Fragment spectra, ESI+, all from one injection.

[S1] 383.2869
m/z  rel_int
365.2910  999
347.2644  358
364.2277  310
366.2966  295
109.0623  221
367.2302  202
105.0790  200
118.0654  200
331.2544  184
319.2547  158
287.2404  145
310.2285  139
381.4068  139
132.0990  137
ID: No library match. No confident formula. Mass differences fit 2 H2O to 347.2644. Low-mass fragments fit 118.0654 C8H8N+. Retention time: 1285 s.

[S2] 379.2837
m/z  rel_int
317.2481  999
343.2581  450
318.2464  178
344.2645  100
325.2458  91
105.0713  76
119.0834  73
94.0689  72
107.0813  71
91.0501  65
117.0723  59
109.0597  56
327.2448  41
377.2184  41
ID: Likely formula C23H38O4 ([M+H]+, ion C23H39O4+). Confidence 0.90. Retention time: 1286 s.
Annotated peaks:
  317.2481 = C21H33O2+ (loss of C2H6O2)

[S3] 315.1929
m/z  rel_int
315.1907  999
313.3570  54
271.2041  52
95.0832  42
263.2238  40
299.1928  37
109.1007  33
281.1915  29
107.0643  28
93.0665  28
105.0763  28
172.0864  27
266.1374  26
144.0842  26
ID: Best ion formula, uncertain: C18H28NaO3+. Retention time: 1287 s.

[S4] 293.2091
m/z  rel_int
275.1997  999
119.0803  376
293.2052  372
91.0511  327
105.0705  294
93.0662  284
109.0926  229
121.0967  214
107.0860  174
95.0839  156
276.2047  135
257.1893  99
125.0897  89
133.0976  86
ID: Best ion formula, uncertain: C18H29O3+. Confidence 0.58. Retention time: 1288 s.
Annotated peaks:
  95.0839 = C7H11+ (loss of C11H18O3)
  105.0705 = C8H9+ (loss of C10H20O3)
  107.0860 = C8H11+ (loss of C10H18O3)
  257.1893 = C18H25O+ (loss of 2 H2O)
  275.1997 = C18H27O2+ (loss of H2O)

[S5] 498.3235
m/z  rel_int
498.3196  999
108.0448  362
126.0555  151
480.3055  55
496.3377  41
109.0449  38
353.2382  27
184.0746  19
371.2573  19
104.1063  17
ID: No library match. No confident formula. Low-mass fragments fit 126.0555 C6H8NO2+, 108.0448 C6H6NO+. Retention time: 1290 s.

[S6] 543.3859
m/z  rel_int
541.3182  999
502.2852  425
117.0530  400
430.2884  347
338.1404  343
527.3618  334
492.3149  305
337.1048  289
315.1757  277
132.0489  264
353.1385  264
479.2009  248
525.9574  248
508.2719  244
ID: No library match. No confident formula. Low-mass fragments fit 117.0530 C5H9O3+. Retention time: 1292 s.

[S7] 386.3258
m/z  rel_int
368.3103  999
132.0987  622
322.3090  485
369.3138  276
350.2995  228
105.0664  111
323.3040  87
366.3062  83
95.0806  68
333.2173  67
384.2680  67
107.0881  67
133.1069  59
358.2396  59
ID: Best ion formula, uncertain: C22H44NO4+. Another ion of the same compound would help confirm this. Retention time: 1298 s.

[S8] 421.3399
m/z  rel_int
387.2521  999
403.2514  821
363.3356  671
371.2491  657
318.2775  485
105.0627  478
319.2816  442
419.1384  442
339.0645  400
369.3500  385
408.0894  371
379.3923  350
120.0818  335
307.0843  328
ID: Best ion formula, uncertain: C23H46N2NaO3+. Another ion of the same compound would help confirm this. Retention time: 1301 s.

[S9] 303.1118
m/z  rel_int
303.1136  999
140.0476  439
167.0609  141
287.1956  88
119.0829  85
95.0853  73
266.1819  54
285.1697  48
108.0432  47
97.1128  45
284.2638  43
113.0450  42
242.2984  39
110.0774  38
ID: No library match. No confident formula. Low-mass fragments fit 95.0853 C7H11+. Retention time: 1309 s.

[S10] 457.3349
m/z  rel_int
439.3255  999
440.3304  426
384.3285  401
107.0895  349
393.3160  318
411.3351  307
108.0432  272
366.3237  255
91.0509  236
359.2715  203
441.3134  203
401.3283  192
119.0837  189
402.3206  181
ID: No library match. No confident formula. Mass differences fit CH2O2 + H2O to 393.3160. Retention time: 1309 s.

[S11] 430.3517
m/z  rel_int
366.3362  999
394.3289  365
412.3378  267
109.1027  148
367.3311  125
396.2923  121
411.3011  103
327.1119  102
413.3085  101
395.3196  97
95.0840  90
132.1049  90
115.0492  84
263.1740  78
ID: Best ion formula, uncertain: C24H48NO5+. Confidence 0.84. Retention time: 1312 s.
Annotated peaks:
  95.0840 = C7H11+
  366.3362 = C23H44NO2+ (loss of CH2O2 + H2O)
  394.3289 = C24H44NO3+ (loss of 2 H2O)
  412.3378 = C24H46NO4+ (loss of H2O)

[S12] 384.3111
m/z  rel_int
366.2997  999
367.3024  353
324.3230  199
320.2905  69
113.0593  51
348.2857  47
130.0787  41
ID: Best ion formula, uncertain: C22H42NO4+. Another ion of the same compound would help confirm this. Confidence 0.65. Retention time: 1319 s.
Annotated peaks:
  113.0593 = C6H9O2+
  348.2857 = C22H38NO2+ (loss of 2 H2O)
  366.2997 = C22H40NO3+ (loss of H2O)

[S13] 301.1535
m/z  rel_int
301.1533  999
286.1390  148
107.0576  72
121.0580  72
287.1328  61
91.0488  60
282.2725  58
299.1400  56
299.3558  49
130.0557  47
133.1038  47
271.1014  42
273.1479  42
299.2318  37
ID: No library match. No confident formula. Retention time: 1321 s.

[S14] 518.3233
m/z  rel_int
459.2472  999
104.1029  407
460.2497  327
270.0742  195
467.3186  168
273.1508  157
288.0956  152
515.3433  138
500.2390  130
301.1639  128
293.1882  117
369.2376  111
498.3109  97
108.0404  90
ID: Probably LPC 16:0, C24H50NO7P, as [M+Na]+. Retention time: 1324 s.

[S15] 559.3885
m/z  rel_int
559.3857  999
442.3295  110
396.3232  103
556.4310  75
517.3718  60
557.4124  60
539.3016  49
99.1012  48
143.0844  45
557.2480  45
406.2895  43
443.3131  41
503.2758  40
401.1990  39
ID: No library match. No confident formula. Low-mass fragments fit 143.0844 C11H11+. Retention time: 1325 s.

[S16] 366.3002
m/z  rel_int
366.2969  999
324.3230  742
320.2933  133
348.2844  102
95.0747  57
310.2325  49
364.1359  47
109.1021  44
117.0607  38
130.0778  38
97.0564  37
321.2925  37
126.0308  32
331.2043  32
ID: Best ion formula, uncertain: C22H40NO3+. Retention time: 1326 s.

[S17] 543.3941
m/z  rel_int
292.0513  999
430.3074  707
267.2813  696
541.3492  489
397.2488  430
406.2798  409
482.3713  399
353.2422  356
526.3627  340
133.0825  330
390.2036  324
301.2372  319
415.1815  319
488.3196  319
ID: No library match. No confident formula. Mass differences fit NH3 to 526.3627. Retention time: 1331 s.

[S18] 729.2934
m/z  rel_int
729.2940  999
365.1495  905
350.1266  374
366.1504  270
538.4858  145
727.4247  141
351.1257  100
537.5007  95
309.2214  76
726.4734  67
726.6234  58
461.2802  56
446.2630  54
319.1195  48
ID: The ion at 365.1495 would be the monomer if this is a proton-bound dimer. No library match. Formula candidates: C29H49N2O19+ 0.13. Retention time: 1334 s.

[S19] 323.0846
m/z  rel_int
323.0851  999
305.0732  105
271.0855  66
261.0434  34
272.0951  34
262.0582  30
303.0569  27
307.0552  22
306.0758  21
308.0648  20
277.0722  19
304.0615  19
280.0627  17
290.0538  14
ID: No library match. Formula candidates: C15H13F2N2O4+ 0.80. The first would be C15H12F2N2O4 as [M+H]+. Mass differences fit H2O to 305.0732. Retention time: 1336 s.

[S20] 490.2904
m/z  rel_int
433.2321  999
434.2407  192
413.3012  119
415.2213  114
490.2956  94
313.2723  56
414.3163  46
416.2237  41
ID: Best ion formula, uncertain: C22H46NNaO7P+. Confidence 0.69. Retention time: 1336 s.
Annotated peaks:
  313.2723 = C19H37O3+ (loss of C3H9NNaO4P)
  413.3012 = C20H46O6P+ (loss of C2NNaO)
  415.2213 = C19H37NaO6P+ (loss of C3H9NO)
  433.2321 = C19H39NaO7P+ (loss of C3H7N)

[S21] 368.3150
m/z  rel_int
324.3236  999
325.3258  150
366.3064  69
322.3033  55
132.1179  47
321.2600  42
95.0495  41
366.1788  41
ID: Best ion formula, uncertain: C22H42NO3+. Confidence 0.84. Retention time: 1339 s.
Annotated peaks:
  95.0495 = C6H7O+
  324.3236 = C21H42NO+ (loss of CO2)

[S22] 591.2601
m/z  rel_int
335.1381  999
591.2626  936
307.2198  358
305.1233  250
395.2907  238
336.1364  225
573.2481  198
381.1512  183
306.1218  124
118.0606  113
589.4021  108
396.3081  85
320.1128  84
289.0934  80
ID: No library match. No confident formula. Mass differences fit H2O to 573.2481. Retention time: 1339 s.

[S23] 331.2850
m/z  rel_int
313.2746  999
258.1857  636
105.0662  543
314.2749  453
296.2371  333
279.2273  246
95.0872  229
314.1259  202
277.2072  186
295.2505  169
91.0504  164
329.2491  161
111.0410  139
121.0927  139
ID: A weak lead: MG 16:0, C19H38O4, [M+H]+. Some main peaks are unassigned, so the spectrum may be mixed. Retention time: 1340 s.

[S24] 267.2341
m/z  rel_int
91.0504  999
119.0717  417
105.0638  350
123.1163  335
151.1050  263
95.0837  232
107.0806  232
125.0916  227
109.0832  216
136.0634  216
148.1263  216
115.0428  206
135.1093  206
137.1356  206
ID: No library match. No confident formula. Retention time: 1346 s.

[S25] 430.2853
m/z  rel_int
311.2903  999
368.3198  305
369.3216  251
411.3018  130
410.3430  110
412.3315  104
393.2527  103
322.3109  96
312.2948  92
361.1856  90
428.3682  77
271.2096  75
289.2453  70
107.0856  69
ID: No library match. No confident formula. Low-mass fragments fit 107.0856 C8H11+. Retention time: 1348 s.

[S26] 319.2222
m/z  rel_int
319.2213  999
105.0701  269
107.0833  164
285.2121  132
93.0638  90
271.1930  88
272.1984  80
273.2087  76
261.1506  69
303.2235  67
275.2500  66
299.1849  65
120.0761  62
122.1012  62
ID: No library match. No confident formula. Low-mass fragments fit 105.0701 C8H9+. Retention time: 1357 s.

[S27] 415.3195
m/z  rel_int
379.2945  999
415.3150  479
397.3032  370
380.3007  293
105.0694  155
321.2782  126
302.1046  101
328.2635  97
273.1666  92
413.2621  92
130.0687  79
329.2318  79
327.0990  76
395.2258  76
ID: Best ion formula, uncertain: C27H43O3+. Retention time: 1360 s.

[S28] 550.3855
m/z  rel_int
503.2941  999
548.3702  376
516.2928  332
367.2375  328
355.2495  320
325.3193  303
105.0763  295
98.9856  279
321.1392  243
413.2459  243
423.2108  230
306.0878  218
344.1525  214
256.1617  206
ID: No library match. No confident formula. Retention time: 1361 s.

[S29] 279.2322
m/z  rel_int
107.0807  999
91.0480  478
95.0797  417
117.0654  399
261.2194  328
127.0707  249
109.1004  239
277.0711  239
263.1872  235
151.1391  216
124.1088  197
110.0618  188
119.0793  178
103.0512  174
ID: Likely formula C18H30O2 ([M+H]+, ion C18H31O2+). Some main peaks are unassigned, so the spectrum may be mixed. Retention time: 1376 s.

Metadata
Organism: Bacteria (unidentified marine isolate)
Acquired on: micrOTOF-Q II
Medium: A1 liquid medium
Method: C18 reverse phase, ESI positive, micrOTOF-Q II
Material: bacterial culture extract
Extract: ethyl acetate
Insecticidal activity class: C
Study: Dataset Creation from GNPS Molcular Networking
